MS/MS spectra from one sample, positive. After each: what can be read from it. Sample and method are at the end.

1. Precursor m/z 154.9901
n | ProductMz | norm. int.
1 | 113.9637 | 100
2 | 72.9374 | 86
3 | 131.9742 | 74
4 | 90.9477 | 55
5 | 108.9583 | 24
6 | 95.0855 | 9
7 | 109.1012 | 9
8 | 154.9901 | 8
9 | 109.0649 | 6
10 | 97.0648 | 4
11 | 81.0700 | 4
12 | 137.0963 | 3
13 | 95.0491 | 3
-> Reads as inorganic or metal-containing ion. (p = 0.80). tR 12.7 min.

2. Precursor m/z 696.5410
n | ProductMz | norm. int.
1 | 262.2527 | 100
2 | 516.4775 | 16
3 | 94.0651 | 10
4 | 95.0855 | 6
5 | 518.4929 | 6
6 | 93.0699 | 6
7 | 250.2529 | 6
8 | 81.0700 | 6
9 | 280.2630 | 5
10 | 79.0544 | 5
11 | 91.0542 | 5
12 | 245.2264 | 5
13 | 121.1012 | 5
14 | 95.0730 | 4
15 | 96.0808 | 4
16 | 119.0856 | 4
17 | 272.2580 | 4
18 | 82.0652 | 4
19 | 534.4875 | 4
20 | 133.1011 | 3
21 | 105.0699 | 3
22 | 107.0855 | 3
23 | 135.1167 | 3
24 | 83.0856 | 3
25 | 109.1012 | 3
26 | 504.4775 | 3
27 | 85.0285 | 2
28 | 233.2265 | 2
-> A weak lead: HexCer 34:3;O2, C40H73NO8, [M+H]+. (p = 0.56). tR 13.4 min.
Assigned peaks: m/z 79.0544 C6H7+; m/z 81.0700 C6H9+; m/z 91.0542 C7H7+; m/z 93.0699 C7H9+; m/z 94.0651 C6H8N+; m/z 95.0855 C7H11+; m/z 96.0808 C6H10N+; m/z 119.0856 C9H11+; m/z 121.1012 C9H13+; m/z 245.2264 C18H29+; m/z 250.2529 C17H32N+; m/z 262.2527 C18H32N+; m/z 280.2630 C18H34NO+; m/z 516.4775 C34H62NO2+; m/z 518.4929 C34H64NO2+

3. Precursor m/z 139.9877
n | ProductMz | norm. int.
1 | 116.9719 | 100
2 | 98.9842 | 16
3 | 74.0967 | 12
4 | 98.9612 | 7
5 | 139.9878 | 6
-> Reads as inorganic or metal-containing ion. (p = 0.80). tR 12.6 min.

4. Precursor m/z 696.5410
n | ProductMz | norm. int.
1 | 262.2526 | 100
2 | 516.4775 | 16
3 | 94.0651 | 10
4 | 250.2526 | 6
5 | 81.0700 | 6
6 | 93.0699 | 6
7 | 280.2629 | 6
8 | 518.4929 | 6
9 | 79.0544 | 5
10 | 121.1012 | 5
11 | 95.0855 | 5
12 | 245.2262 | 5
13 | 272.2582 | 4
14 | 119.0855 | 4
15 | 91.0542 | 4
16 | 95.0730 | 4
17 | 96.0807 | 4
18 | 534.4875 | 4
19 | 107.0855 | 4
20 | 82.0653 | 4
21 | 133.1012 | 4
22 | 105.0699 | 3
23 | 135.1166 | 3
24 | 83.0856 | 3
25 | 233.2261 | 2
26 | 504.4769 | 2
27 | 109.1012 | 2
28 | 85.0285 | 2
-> A weak lead: HexCer 34:3;O2, C40H73NO8, [M+H]+. (p = 0.56). tR 13.5 min.
Assigned peaks: m/z 79.0544 C6H7+; m/z 81.0700 C6H9+; m/z 91.0542 C7H7+; m/z 93.0699 C7H9+; m/z 94.0651 C6H8N+; m/z 95.0855 C7H11+; m/z 119.0855 C9H11+; m/z 121.1012 C9H13+; m/z 245.2262 C18H29+; m/z 250.2526 C17H32N+; m/z 262.2526 C18H32N+; m/z 272.2582 C16H34NO2+; m/z 280.2629 C18H34NO+; m/z 516.4775 C34H62NO2+; m/z 518.4929 C34H64NO2+

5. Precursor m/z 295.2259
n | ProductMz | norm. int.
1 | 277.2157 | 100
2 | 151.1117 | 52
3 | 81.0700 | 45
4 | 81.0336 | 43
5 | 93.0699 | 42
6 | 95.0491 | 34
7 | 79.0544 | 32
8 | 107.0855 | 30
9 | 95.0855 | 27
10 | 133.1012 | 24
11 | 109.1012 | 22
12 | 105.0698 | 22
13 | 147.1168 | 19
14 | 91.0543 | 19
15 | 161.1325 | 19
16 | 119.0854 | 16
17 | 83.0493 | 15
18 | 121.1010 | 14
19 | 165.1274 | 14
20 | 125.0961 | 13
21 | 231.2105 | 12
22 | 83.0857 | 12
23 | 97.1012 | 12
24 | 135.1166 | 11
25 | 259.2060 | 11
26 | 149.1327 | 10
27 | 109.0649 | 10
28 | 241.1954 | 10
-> A weak lead: FA 18:3;O, C18H30O3, [M+H]+. (p = 0.55). tR 12.6 min.
Assigned peaks: m/z 79.0544 C6H7+; m/z 81.0336 C5H5O+; m/z 81.0700 C6H9+; m/z 83.0493 C5H7O+; m/z 83.0857 C6H11+; m/z 91.0543 C7H7+; m/z 93.0699 C7H9+; m/z 95.0491 C6H7O+; m/z 95.0855 C7H11+; m/z 97.1012 C7H13+; m/z 105.0698 C8H9+; m/z 107.0855 C8H11+; m/z 109.0649 C7H9O+; m/z 109.1012 C8H13+; m/z 119.0854 C9H11+; m/z 121.1010 C9H13+; m/z 125.0961 C8H13O+; m/z 133.1012 C10H13+; m/z 135.1166 C10H15+; m/z 147.1168 C11H15+; m/z 149.1327 C11H17+; m/z 151.1117 C10H15O+; m/z 161.1325 C12H17+; m/z 165.1274 C11H17O+; m/z 231.2105 C17H27+ loss of CH2O2 + H2O; m/z 241.1954 C18H25+ loss of 3 H2O; m/z 259.2060 C18H27O+ loss of 2 H2O; m/z 277.2157 C18H29O2+ loss of H2O

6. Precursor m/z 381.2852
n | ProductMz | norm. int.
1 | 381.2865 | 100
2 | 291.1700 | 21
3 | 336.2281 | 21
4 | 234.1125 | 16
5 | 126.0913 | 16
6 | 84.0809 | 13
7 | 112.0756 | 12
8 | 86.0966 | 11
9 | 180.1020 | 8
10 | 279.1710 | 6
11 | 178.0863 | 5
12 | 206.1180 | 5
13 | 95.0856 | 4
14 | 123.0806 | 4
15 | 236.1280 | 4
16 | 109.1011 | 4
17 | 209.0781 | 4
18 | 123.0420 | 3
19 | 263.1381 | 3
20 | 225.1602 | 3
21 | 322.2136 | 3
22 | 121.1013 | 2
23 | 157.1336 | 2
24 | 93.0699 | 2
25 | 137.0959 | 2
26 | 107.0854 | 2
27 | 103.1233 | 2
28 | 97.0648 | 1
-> Mass differences fit C2H7N to 336.2281. Small ions: 157.1336 C8H17N2O+, 126.0913 C7H12NO+, 123.0806 C8H11O+, 121.1013 C9H13+, 109.1011 C8H13+, 107.0854 C8H11+, 103.1233 C5H15N2+, 97.0648 C6H9O+, 95.0856 C7H11+, 93.0699 C7H9+, 86.0966 C5H12N+, 84.0809 C5H10N+. Formula candidates: C20H37N4O3+ 0.10. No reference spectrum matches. tR 13.3 min.

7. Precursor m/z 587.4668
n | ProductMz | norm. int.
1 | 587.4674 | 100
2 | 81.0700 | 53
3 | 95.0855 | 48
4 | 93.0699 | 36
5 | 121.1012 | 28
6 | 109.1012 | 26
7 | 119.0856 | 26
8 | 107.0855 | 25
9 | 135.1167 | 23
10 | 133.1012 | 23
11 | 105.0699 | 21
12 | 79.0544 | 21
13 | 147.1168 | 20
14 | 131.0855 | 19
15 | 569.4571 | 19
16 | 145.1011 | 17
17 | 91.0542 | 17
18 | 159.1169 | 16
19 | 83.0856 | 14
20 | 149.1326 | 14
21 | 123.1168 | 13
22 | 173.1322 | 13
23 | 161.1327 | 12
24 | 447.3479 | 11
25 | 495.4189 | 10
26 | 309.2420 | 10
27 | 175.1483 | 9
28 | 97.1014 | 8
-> C37H63O5+; most likely C37H62O5 as [M+H]+. No structure assigned. Class: Glycerolipids. (p = 0.88). tR 12.8 min.
Assigned peaks: m/z 79.0544 C6H7+; m/z 81.0700 C6H9+; m/z 83.0856 C6H11+; m/z 91.0542 C7H7+; m/z 93.0699 C7H9+; m/z 95.0855 C7H11+; m/z 97.1014 C7H13+; m/z 105.0699 C8H9+; m/z 107.0855 C8H11+; m/z 109.1012 C8H13+; m/z 119.0856 C9H11+; m/z 121.1012 C9H13+; m/z 123.1168 C9H15+; m/z 131.0855 C10H11+; m/z 133.1012 C10H13+; m/z 135.1167 C10H15+; m/z 145.1011 C11H13+; m/z 147.1168 C11H15+; m/z 149.1326 C11H17+; m/z 159.1169 C12H15+; m/z 161.1327 C12H17+; m/z 173.1322 C13H17+; m/z 175.1483 C13H19+; m/z 309.2420 C19H33O3+; m/z 447.3479 C28H47O4+; m/z 495.4189 C34H55O2+ loss of C3H8O3; m/z 569.4571 C37H61O4+ loss of H2O; m/z 587.4674 C37H63O5+ precursor

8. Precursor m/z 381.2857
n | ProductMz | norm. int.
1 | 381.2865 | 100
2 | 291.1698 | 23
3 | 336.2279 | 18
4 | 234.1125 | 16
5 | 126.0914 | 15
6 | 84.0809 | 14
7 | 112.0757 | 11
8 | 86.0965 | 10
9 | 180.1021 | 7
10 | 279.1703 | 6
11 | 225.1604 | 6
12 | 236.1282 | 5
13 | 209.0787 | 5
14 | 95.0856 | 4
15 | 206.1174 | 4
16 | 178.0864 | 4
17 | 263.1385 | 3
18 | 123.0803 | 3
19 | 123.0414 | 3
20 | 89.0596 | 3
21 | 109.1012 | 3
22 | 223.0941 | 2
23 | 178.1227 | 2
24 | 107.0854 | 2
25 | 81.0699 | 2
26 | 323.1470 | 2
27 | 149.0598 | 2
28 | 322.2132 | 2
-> Mass differences fit C2H7N to 336.2279. Small ions: 126.0914 C7H12NO+, 112.0757 C6H10NO+, 109.1012 C8H13+, 107.0854 C8H11+, 95.0856 C7H11+, 89.0596 C4H9O2+, 86.0965 C5H12N+, 84.0809 C5H10N+, 81.0699 C6H9+. Formula candidates: C20H37N4O3+ 0.10. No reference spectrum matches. tR 13.5 min.

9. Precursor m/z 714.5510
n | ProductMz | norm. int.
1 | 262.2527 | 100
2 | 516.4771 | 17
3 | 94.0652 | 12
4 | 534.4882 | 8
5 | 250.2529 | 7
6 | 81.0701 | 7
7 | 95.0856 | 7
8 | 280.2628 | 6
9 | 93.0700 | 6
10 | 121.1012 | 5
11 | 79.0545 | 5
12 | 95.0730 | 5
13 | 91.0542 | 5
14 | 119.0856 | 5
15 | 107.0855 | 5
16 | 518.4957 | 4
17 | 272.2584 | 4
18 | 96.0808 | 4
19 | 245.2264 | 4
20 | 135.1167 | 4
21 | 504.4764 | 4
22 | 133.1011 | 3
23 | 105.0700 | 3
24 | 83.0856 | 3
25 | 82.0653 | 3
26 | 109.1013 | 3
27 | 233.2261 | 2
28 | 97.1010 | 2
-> A weak lead: HexCer 34:2;O3, C40H75NO9, [M+H]+. (p = 0.62). tR 13.1 min.
Assigned peaks: m/z 79.0545 C6H7+; m/z 81.0701 C6H9+; m/z 91.0542 C7H7+; m/z 93.0700 C7H9+; m/z 94.0652 C6H8N+; m/z 95.0856 C7H11+; m/z 96.0808 C6H10N+; m/z 107.0855 C8H11+; m/z 119.0856 C9H11+; m/z 121.1012 C9H13+; m/z 250.2529 C17H32N+; m/z 262.2527 C18H32N+; m/z 272.2584 C16H34NO2+; m/z 280.2628 C18H34NO+; m/z 516.4771 C34H62NO2+; m/z 518.4957 C34H64NO2+; m/z 534.4882 C34H64NO3+

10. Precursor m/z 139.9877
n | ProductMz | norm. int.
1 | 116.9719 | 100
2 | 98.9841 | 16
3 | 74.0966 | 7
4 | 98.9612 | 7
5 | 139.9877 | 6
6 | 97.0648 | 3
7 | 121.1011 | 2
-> Reads as inorganic or metal-containing ion. (p = 0.80). tR 13.2 min.

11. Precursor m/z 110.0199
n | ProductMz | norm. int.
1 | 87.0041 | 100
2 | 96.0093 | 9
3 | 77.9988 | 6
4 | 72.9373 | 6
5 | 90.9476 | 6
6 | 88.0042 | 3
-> Probably not a sample metabolite as such: magnesium adduct ion, MgC2H4N3O+. (p = 0.92). tR 13.0 min.

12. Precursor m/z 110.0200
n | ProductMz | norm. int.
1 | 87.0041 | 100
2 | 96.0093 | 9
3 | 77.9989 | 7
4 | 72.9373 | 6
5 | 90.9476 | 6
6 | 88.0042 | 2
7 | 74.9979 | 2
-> Probably not a sample metabolite as such: magnesium adduct ion, MgC2H4N3O+. (p = 0.92). tR 12.8 min.

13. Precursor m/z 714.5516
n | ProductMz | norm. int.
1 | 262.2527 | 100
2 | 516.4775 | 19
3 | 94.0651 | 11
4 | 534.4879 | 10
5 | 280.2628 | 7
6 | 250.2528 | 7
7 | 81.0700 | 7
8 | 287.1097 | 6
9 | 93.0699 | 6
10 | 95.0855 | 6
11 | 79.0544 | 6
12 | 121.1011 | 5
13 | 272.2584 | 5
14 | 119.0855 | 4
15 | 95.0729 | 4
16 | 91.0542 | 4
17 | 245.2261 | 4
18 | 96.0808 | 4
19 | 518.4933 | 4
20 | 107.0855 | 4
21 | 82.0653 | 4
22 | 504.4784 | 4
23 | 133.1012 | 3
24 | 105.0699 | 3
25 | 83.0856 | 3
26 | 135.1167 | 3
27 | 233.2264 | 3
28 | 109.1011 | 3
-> A weak lead: HexCer 34:2;O3, C40H75NO9, [M+H]+. (p = 0.62). tR 13.4 min.
Assigned peaks: m/z 79.0544 C6H7+; m/z 81.0700 C6H9+; m/z 91.0542 C7H7+; m/z 93.0699 C7H9+; m/z 94.0651 C6H8N+; m/z 95.0855 C7H11+; m/z 96.0808 C6H10N+; m/z 119.0855 C9H11+; m/z 121.1011 C9H13+; m/z 245.2261 C18H29+; m/z 250.2528 C17H32N+; m/z 262.2527 C18H32N+; m/z 272.2584 C16H34NO2+; m/z 280.2628 C18H34NO+; m/z 516.4775 C34H62NO2+; m/z 534.4879 C34H64NO3+

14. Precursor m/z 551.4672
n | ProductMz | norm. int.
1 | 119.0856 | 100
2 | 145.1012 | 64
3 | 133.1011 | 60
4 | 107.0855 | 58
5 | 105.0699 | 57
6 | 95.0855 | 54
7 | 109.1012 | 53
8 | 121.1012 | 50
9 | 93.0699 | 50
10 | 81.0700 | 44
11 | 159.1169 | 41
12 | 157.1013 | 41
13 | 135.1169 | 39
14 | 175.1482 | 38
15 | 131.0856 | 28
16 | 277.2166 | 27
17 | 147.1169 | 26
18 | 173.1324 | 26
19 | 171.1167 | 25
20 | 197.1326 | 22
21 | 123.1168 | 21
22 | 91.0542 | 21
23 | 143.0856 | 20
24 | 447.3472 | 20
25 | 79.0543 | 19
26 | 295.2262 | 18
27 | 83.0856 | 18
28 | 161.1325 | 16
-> Ion formula probably C34H63O5+. A better scan would help confirm this. (p = 0.66). tR 13.1 min.
Assigned peaks: m/z 79.0543 C6H7+; m/z 81.0700 C6H9+; m/z 83.0856 C6H11+; m/z 91.0542 C7H7+; m/z 93.0699 C7H9+; m/z 95.0855 C7H11+; m/z 105.0699 C8H9+; m/z 107.0855 C8H11+; m/z 109.1012 C8H13+; m/z 119.0856 C9H11+; m/z 121.1012 C9H13+; m/z 123.1168 C9H15+; m/z 131.0856 C10H11+; m/z 133.1011 C10H13+; m/z 135.1169 C10H15+; m/z 143.0856 C11H11+; m/z 145.1012 C11H13+; m/z 147.1169 C11H15+; m/z 157.1013 C12H13+; m/z 159.1169 C12H15+; m/z 161.1325 C12H17+; m/z 171.1167 C13H15+; m/z 173.1324 C13H17+; m/z 175.1482 C13H19+; m/z 197.1326 C15H17+; m/z 277.2166 C18H29O2+; m/z 295.2262 C18H31O3+

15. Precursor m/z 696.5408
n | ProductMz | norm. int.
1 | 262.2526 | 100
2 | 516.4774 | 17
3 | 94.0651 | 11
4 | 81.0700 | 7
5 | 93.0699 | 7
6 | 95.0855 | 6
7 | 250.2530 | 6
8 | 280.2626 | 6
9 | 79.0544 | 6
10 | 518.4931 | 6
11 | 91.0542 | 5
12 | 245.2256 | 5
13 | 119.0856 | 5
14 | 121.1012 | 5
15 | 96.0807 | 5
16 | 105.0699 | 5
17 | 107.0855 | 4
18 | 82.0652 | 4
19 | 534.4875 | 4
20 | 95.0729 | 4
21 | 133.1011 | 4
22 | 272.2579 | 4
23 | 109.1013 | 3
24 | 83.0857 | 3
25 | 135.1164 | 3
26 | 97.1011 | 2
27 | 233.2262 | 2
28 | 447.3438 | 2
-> A weak lead: HexCer 34:3;O2, C40H73NO8, [M+H]+. (p = 0.56). tR 12.5 min.
Assigned peaks: m/z 79.0544 C6H7+; m/z 81.0700 C6H9+; m/z 82.0652 C5H8N+; m/z 91.0542 C7H7+; m/z 93.0699 C7H9+; m/z 94.0651 C6H8N+; m/z 95.0855 C7H11+; m/z 96.0807 C6H10N+; m/z 105.0699 C8H9+; m/z 107.0855 C8H11+; m/z 119.0856 C9H11+; m/z 121.1012 C9H13+; m/z 245.2256 C18H29+; m/z 250.2530 C17H32N+; m/z 262.2526 C18H32N+; m/z 280.2626 C18H34NO+; m/z 516.4774 C34H62NO2+; m/z 518.4931 C34H64NO2+

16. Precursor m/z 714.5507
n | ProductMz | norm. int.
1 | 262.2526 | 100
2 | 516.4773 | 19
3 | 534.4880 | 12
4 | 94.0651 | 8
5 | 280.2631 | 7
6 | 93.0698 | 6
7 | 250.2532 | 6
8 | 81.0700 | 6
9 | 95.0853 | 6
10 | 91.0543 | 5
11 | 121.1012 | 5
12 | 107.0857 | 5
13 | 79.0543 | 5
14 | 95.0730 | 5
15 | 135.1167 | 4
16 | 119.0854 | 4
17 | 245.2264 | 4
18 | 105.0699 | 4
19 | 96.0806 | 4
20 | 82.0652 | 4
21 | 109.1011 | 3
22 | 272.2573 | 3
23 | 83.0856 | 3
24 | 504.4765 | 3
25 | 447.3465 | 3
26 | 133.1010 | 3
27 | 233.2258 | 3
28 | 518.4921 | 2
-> A weak lead: HexCer 34:2;O3, C40H75NO9, [M+H]+. (p = 0.62). tR 12.6 min.
Assigned peaks: m/z 79.0543 C6H7+; m/z 81.0700 C6H9+; m/z 91.0543 C7H7+; m/z 93.0698 C7H9+; m/z 94.0651 C6H8N+; m/z 95.0853 C7H11+; m/z 107.0857 C8H11+; m/z 119.0854 C9H11+; m/z 121.1012 C9H13+; m/z 135.1167 C10H15+; m/z 245.2264 C18H29+; m/z 250.2532 C17H32N+; m/z 262.2526 C18H32N+; m/z 280.2631 C18H34NO+; m/z 516.4773 C34H62NO2+; m/z 534.4880 C34H64NO3+

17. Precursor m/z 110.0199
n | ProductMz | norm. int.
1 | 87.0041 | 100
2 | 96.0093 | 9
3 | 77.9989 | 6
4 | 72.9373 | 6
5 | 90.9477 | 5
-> Probably not a sample metabolite as such: magnesium adduct ion, MgC2H4N3O+. (p = 0.92). tR 13.2 min.

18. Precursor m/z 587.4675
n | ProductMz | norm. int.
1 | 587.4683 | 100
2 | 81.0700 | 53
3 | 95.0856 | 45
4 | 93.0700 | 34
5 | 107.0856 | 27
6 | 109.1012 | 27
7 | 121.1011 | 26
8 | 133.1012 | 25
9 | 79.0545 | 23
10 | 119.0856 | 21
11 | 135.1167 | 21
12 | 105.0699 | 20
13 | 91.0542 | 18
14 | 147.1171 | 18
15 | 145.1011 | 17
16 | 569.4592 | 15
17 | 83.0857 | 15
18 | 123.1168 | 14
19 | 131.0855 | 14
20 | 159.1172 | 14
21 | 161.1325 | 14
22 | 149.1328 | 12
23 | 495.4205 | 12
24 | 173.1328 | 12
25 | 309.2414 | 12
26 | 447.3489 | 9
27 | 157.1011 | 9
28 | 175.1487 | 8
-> Ion formula probably C37H63O5+. tR 12.9 min.
Assigned peaks: m/z 79.0545 C6H7+; m/z 81.0700 C6H9+; m/z 83.0857 C6H11+; m/z 91.0542 C7H7+; m/z 93.0700 C7H9+; m/z 95.0856 C7H11+; m/z 105.0699 C8H9+; m/z 107.0856 C8H11+; m/z 109.1012 C8H13+; m/z 119.0856 C9H11+; m/z 121.1011 C9H13+; m/z 123.1168 C9H15+; m/z 131.0855 C10H11+; m/z 133.1012 C10H13+; m/z 135.1167 C10H15+; m/z 145.1011 C11H13+; m/z 147.1171 C11H15+; m/z 149.1328 C11H17+; m/z 157.1011 C12H13+; m/z 159.1172 C12H15+; m/z 161.1325 C12H17+; m/z 173.1328 C13H17+; m/z 175.1487 C13H19+; m/z 309.2414 C19H33O3+; m/z 447.3489 C28H47O4+; m/z 495.4205 C34H55O2+ loss of C3H8O3; m/z 569.4592 C37H61O4+ loss of H2O; m/z 587.4683 C37H63O5+ precursor

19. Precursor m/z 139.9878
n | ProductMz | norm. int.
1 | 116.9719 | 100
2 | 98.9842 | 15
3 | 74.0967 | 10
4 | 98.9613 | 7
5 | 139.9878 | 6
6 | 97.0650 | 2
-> Reads as inorganic or metal-containing ion. (p = 0.80). tR 12.8 min.

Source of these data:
Source: Solanum lycopersicum
MS platform: Q Exactive
Run details: time: 2 days post planting; extract: methanol-water (1:1); material: Seedling; method: Scherzo column, positive ESI, Q Exactive
Study: Tomato Endophyte Positive Mode
